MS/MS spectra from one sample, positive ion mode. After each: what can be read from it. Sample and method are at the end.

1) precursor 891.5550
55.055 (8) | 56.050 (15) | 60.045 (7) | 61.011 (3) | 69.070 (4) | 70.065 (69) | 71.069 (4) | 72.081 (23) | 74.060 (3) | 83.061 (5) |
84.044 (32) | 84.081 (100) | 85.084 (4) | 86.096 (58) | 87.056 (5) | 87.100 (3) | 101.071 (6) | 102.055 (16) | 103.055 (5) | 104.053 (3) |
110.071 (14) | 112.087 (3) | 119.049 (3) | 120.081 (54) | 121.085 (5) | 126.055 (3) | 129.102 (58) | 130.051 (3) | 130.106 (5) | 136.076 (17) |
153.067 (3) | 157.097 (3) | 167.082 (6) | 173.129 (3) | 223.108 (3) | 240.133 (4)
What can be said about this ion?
Small ions: 167.082 C8H11N2O2+, 136.076 C8H10NO+, 129.102 C6H13N2O+, 120.081 C8H10N+, 110.071 C5H8N3+, 102.055 C4H8NO2+, 101.071 C4H9N2O+, 87.056 C3H7N2O+, 86.096 C5H12N+, 84.081 C5H10N+, 84.044 C4H6NO+, 83.061 C4H7N2+, 72.081 C4H10N+, 70.065 C4H8N+, 60.045 C2H6NO+, 56.050 C3H6N+, 55.055 C4H7+. Commonly read as 136.076 (tyrosine immonium), 120.081 (phenylalanine immonium), 86.096 (leucine or isoleucine immonium), though other structures fit. Eluted at 5.4 min.

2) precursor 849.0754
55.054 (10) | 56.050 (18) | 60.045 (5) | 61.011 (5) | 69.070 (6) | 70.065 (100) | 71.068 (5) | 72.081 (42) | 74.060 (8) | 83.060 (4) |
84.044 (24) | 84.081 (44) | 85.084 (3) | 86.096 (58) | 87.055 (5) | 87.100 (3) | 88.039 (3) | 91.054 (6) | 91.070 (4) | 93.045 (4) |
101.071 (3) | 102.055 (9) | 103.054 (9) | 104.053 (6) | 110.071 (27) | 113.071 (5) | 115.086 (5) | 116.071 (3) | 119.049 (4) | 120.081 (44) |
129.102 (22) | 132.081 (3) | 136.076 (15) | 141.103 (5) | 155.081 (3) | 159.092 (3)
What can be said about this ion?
Small ions: 136.076 C8H10NO+, 129.102 C6H13N2O+, 120.081 C8H10N+, 110.071 C5H8N3+, 103.054 C8H7+, 102.055 C4H8NO2+, 91.054 C7H7+, 86.096 C5H12N+, 84.081 C5H10N+, 84.044 C4H6NO+, 74.060 C3H8NO+, 72.081 C4H10N+, 70.065 C4H8N+, 69.070 C5H9+, 60.045 C2H6NO+, 56.050 C3H6N+, 55.054 C4H7+. Commonly read as 120.081 (phenylalanine immonium), 110.071 (histidine immonium), 86.096 (leucine or isoleucine immonium), though other structures fit. Eluted at 5.3 min.

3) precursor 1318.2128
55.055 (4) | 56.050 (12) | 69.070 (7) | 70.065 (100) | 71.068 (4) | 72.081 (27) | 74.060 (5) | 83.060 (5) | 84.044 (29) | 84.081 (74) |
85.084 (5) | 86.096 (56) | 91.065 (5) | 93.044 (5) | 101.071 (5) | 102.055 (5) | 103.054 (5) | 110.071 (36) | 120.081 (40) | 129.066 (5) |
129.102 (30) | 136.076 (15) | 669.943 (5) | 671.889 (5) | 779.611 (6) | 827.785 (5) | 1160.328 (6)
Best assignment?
Small ions: 136.076 C8H10NO+, 129.102 C6H13N2O+, 129.066 C5H9N2O2+, 120.081 C8H10N+, 110.071 C5H8N3+, 103.054 C8H7+, 86.096 C5H12N+, 84.081 C5H10N+, 84.044 C4H6NO+, 74.060 C3H8NO+, 72.081 C4H10N+, 70.065 C4H8N+, 69.070 C5H9+, 56.050 C3H6N+. Commonly read as 136.076 (tyrosine immonium), 120.081 (phenylalanine immonium), 110.071 (histidine immonium), though other structures fit. Eluted at 5.3 min.

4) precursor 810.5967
55.054 (3) | 56.050 (15) (C3H6N+) | 60.044 (7) (C2H6NO+) | 69.070 (5) (C5H9+) | 70.065 (64) (C4H8N+) | 71.068 (3) | 72.081 (21) (C4H10N+) | 74.060 (4) (C3H8NO+) | 83.060 (4) | 84.044 (39) (C4H6NO+) |
84.081 (100) (C5H10N+) | 85.084 (9) | 86.096 (59) (C5H12N+) | 87.056 (3) | 87.100 (5) | 88.039 (4) (C3H6NO2+) | 91.054 (10) (C7H7+) | 101.071 (6) | 102.055 (14) (C4H8NO2+) | 103.054 (5) (C8H7+) |
104.053 (3) | 110.071 (6) | 115.086 (3) | 119.049 (4) | 120.081 (61) (C8H10N+) | 121.084 (8) | 129.102 (57) | 130.050 (6) (C5H8NO3+) | 136.076 (13) (C8H10NO+) | 139.086 (3) |
155.081 (4) | 169.097 (3) | 173.089 (3) | 173.128 (5) | 240.132 (3) | 630.957 (4)
Annotation?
Probably PC 36:1, C44H86NO8P, as [M+Na]+. This ion alone may not settle the call. (p = 0.85). Eluted at 5.4 min.

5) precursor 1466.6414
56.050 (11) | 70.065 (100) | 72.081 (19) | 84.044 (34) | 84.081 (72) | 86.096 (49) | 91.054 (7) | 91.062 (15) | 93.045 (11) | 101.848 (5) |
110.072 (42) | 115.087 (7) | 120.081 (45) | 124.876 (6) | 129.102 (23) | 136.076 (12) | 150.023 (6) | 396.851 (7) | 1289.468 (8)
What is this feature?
Small ions: 136.076 C8H10NO+, 129.102 C6H13N2O+, 120.081 C8H10N+, 115.087 C5H11N2O+, 93.045 C5H5N2+, 91.054 C7H7+, 86.096 C5H12N+, 84.081 C5H10N+, 84.044 C4H6NO+, 72.081 C4H10N+, 70.065 C4H8N+, 56.050 C3H6N+. Commonly read as 120.081 (phenylalanine immonium), 86.096 (leucine or isoleucine immonium), 84.081 (lysine or pipecolate immonium), though other structures fit. Eluted at 5.4 min.

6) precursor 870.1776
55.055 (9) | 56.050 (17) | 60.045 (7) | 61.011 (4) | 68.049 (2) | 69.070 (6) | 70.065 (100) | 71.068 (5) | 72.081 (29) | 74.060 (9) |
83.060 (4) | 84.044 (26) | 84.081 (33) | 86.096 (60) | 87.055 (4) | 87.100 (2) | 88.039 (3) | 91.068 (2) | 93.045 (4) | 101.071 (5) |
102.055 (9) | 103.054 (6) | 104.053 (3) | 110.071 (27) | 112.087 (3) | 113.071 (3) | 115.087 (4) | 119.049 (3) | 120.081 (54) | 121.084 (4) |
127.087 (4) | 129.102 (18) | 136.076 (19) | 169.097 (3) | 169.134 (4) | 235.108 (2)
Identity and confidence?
Small ions: 136.076 C8H10NO+, 129.102 C6H13N2O+, 120.081 C8H10N+, 110.071 C5H8N3+, 103.054 C8H7+, 102.055 C4H8NO2+, 86.096 C5H12N+, 84.081 C5H10N+, 84.044 C4H6NO+, 74.060 C3H8NO+, 72.081 C4H10N+, 70.065 C4H8N+, 69.070 C5H9+, 60.045 C2H6NO+, 56.050 C3H6N+, 55.055 C4H7+. Commonly read as 136.076 (tyrosine immonium), 120.081 (phenylalanine immonium), 110.071 (histidine immonium), though other structures fit. Eluted at 5.3 min.

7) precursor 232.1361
53.039 (2) | 55.018 (2) | 55.054 (11) (C4H7+) | 57.070 (3) (C4H9+ (*CCCC)) | 58.995 (29) (C2H3S+) | 66.059 (2) | 67.054 (29) (C5H7+) | 69.070 (42) (C5H9+) | 74.005 (4) (C2H4NS+) | 76.022 (13) (C2H6NS+) |
76.025 (3) | 81.070 (6) (C6H9+) | 83.085 (3) (C6H11+) | 85.011 (3) (C4H5S+) | 86.990 (21) (C3H3OS+) | 87.026 (32) (C4H7S+) | 88.021 (4) (C3H6NS+) | 88.039 (6) (C3H6NO2+) | 99.026 (3) (C5H7S+) | 101.042 (6) (C5H9S+) |
104.994 (2) | 105.000 (14) (C3H5O2S+) | 109.101 (18) (C8H13+) | 116.053 (8) (C5H10NS+) | 128.143 (58) (C8H18N+) | 143.089 (4) (C8H15S+ (loss of C3H7NO2)) | 181.139 (2) | 186.131 (24) (C10H20NS+ (loss of CH2O2)) | 215.110 (65) (C11H19O2S+ (loss of NH3)) | 232.136 (100) (precursor)
What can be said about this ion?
[M+H]+ of C11H21NO2S, probably 2-heptyl-1,3-thiazolidine-4-carboxylic acid, CCCCCCCC1NC(C(=O)O)CS1. Likely class: Carboxylic acids and derivatives. (p = 0.71). Eluted at 5.3 min.
Structure candidates for C11H21NO2S [M+H]+, most likely first: 0.71 2-heptyl-1,3-thiazolidine-4-carboxylic acid, CCCCCCCC1NC(C(=O)O)CS1; 0.03 2-heptan-3-yl-1,3-thiazolidine-4-carboxylic acid, CCCCC(CC)C1NC(C(=O)O)CS1; 0.26 none of these

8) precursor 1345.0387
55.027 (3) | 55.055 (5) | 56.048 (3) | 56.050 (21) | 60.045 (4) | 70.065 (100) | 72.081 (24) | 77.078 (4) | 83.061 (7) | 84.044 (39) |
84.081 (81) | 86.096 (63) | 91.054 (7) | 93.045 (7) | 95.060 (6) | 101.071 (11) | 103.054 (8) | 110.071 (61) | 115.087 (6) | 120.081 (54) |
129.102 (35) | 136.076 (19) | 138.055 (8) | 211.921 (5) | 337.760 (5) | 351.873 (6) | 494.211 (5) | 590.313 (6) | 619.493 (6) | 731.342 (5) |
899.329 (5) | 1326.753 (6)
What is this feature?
Small ions: 138.055 C7H8NO2+, 136.076 C8H10NO+, 129.102 C6H13N2O+, 120.081 C8H10N+, 115.087 C5H11N2O+, 110.071 C5H8N3+, 103.054 C8H7+, 101.071 C4H9N2O+, 95.060 C5H7N2+, 93.045 C5H5N2+, 91.054 C7H7+, 86.096 C5H12N+, 84.081 C5H10N+, 84.044 C4H6NO+, 83.061 C4H7N2+, 72.081 C4H10N+, 70.065 C4H8N+, 56.050 C3H6N+, 55.055 C4H7+. Commonly read as 136.076 (tyrosine immonium), 120.081 (phenylalanine immonium), 110.071 (histidine immonium), though other structures fit. Eluted at 5.3 min.

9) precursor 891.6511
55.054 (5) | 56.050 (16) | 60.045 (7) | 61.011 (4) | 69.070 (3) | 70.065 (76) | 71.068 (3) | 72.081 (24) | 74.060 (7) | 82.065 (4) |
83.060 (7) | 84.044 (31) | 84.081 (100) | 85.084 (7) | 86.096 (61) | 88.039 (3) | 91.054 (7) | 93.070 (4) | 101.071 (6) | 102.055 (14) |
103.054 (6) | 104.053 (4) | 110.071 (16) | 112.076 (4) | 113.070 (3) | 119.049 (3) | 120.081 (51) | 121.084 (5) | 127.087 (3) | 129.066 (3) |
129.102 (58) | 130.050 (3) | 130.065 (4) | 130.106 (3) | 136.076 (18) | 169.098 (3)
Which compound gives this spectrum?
Small ions: 136.076 C8H10NO+, 129.102 C6H13N2O+, 120.081 C8H10N+, 110.071 C5H8N3+, 103.054 C8H7+, 102.055 C4H8NO2+, 101.071 C4H9N2O+, 91.054 C7H7+, 86.096 C5H12N+, 84.081 C5H10N+, 84.044 C4H6NO+, 83.060 C4H7N2+, 74.060 C3H8NO+, 72.081 C4H10N+, 70.065 C4H8N+, 60.045 C2H6NO+, 56.050 C3H6N+, 55.054 C4H7+. Commonly read as 136.076 (tyrosine immonium), 120.081 (phenylalanine immonium), 110.071 (histidine immonium), though other structures fit. Eluted at 5.4 min.

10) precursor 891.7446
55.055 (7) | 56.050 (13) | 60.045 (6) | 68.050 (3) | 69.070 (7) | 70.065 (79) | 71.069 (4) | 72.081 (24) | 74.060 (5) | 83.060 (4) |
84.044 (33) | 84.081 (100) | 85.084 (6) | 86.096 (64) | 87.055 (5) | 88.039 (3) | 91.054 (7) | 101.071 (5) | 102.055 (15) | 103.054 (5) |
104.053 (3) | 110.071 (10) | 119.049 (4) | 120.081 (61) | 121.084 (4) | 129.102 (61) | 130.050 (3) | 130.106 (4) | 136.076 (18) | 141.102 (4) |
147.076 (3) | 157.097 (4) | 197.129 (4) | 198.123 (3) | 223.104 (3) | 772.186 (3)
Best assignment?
Small ions: 136.076 C8H10NO+, 129.102 C6H13N2O+, 120.081 C8H10N+, 110.071 C5H8N3+, 103.054 C8H7+, 102.055 C4H8NO2+, 91.054 C7H7+, 86.096 C5H12N+, 84.081 C5H10N+, 84.044 C4H6NO+, 74.060 C3H8NO+, 72.081 C4H10N+, 70.065 C4H8N+, 69.070 C5H9+, 60.045 C2H6NO+, 56.050 C3H6N+, 55.055 C4H7+. Commonly read as 136.076 (tyrosine immonium), 120.081 (phenylalanine immonium), 86.096 (leucine or isoleucine immonium), though other structures fit. Eluted at 5.4 min.

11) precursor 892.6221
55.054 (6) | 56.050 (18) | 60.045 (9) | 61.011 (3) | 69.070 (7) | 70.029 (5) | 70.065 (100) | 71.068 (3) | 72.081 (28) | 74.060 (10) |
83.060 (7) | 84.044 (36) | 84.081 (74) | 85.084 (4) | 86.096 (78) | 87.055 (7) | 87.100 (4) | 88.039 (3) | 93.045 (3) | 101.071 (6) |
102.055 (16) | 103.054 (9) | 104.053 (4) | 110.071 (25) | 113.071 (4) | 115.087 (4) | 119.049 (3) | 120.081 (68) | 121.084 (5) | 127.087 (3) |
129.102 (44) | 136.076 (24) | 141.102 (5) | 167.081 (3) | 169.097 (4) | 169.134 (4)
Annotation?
Small ions: 141.102 C7H13N2O+, 136.076 C8H10NO+, 129.102 C6H13N2O+, 120.081 C8H10N+, 110.071 C5H8N3+, 103.054 C8H7+, 102.055 C4H8NO2+, 101.071 C4H9N2O+, 87.055 C3H7N2O+, 86.096 C5H12N+, 84.081 C5H10N+, 84.044 C4H6NO+, 83.060 C4H7N2+, 74.060 C3H8NO+, 72.081 C4H10N+, 70.065 C4H8N+, 70.029 C3H4NO+, 69.070 C5H9+, 60.045 C2H6NO+, 56.050 C3H6N+, 55.054 C4H7+. Commonly read as 136.076 (tyrosine immonium), 120.081 (phenylalanine immonium), 110.071 (histidine immonium), though other structures fit. Eluted at 5.3 min.

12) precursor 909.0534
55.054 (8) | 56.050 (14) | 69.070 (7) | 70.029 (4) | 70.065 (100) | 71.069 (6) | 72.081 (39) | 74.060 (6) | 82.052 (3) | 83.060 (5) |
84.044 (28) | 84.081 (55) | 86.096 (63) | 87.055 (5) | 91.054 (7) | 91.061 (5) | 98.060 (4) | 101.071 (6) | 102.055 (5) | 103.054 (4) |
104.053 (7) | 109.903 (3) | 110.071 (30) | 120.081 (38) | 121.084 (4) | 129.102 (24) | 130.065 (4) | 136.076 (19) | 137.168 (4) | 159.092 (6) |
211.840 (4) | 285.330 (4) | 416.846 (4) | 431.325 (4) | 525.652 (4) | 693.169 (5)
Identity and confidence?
Small ions: 136.076 C8H10NO+, 129.102 C6H13N2O+, 120.081 C8H10N+, 110.071 C5H8N3+, 101.071 C4H9N2O+, 91.054 C7H7+, 86.096 C5H12N+, 84.081 C5H10N+, 84.044 C4H6NO+, 83.060 C4H7N2+, 74.060 C3H8NO+, 72.081 C4H10N+, 70.065 C4H8N+, 69.070 C5H9+, 56.050 C3H6N+, 55.054 C4H7+. Commonly read as 136.076 (tyrosine immonium), 120.081 (phenylalanine immonium), 110.071 (histidine immonium), though other structures fit. Eluted at 5.3 min.

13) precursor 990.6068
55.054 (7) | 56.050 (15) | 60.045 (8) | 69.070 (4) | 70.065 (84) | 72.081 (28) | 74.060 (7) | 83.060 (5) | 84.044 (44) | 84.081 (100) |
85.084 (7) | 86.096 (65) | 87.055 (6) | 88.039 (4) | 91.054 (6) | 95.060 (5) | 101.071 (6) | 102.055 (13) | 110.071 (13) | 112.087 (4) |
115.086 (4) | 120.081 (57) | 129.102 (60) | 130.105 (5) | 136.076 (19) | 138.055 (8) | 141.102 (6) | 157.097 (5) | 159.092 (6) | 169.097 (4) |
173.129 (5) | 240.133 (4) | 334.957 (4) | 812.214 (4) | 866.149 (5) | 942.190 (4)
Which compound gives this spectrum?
Small ions: 159.092 C10H11N2+, 141.102 C7H13N2O+, 138.055 C7H8NO2+, 136.076 C8H10NO+, 129.102 C6H13N2O+, 120.081 C8H10N+, 110.071 C5H8N3+, 102.055 C4H8NO2+, 101.071 C4H9N2O+, 95.060 C5H7N2+, 91.054 C7H7+, 87.055 C3H7N2O+, 86.096 C5H12N+, 84.081 C5H10N+, 84.044 C4H6NO+, 74.060 C3H8NO+, 72.081 C4H10N+, 70.065 C4H8N+, 60.045 C2H6NO+, 56.050 C3H6N+, 55.054 C4H7+. Commonly read as 136.076 (tyrosine immonium), 120.081 (phenylalanine immonium), 86.096 (leucine or isoleucine immonium), though other structures fit. Eluted at 5.4 min.

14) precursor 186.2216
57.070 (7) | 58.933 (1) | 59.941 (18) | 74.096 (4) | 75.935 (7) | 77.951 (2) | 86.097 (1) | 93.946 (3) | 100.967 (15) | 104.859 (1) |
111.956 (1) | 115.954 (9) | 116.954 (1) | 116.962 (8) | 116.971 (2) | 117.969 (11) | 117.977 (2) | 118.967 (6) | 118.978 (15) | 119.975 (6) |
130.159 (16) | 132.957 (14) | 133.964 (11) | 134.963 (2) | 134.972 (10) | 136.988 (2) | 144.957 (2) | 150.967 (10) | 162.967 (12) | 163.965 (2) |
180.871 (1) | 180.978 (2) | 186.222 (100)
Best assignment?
Composition C12H28N+; not identified further. Eluted at 5.4 min.

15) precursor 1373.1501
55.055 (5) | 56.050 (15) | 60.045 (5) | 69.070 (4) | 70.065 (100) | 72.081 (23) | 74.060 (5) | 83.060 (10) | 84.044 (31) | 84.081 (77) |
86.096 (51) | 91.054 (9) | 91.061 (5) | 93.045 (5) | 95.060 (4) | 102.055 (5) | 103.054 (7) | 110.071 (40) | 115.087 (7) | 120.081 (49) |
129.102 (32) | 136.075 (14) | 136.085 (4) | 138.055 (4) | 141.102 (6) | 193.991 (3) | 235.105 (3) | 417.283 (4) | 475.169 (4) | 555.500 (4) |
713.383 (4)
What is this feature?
Small ions: 141.102 C7H13N2O+, 136.075 C8H10NO+, 129.102 C6H13N2O+, 120.081 C8H10N+, 115.087 C5H11N2O+, 110.071 C5H8N3+, 103.054 C8H7+, 102.055 C4H8NO2+, 91.054 C7H7+, 86.096 C5H12N+, 84.081 C5H10N+, 84.044 C4H6NO+, 83.060 C4H7N2+, 74.060 C3H8NO+, 72.081 C4H10N+, 70.065 C4H8N+, 56.050 C3H6N+, 55.055 C4H7+. Commonly read as 120.081 (phenylalanine immonium), 110.071 (histidine immonium), 86.096 (leucine or isoleucine immonium), though other structures fit. Eluted at 5.4 min.

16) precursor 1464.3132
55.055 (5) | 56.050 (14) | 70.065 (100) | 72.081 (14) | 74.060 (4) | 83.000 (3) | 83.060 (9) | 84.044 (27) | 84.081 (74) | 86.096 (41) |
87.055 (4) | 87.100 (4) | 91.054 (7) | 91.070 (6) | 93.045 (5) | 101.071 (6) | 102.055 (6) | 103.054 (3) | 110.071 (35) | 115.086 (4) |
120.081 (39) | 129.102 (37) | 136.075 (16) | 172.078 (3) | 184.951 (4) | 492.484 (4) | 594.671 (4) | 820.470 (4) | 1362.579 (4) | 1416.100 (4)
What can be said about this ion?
Small ions: 136.075 C8H10NO+, 129.102 C6H13N2O+, 120.081 C8H10N+, 110.071 C5H8N3+, 102.055 C4H8NO2+, 101.071 C4H9N2O+, 93.045 C5H5N2+, 91.054 C7H7+, 86.096 C5H12N+, 84.081 C5H10N+, 84.044 C4H6NO+, 83.060 C4H7N2+, 72.081 C4H10N+, 70.065 C4H8N+, 56.050 C3H6N+, 55.055 C4H7+. Commonly read as 136.075 (tyrosine immonium), 120.081 (phenylalanine immonium), 110.071 (histidine immonium), though other structures fit. Eluted at 5.3 min.

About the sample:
Sample origin: Mus musculus
Instrument: Q Exactive
Genotype: wild type
Material: kidney
Extract: 70% methanol
Project: BAAT knockout mouse metabolome
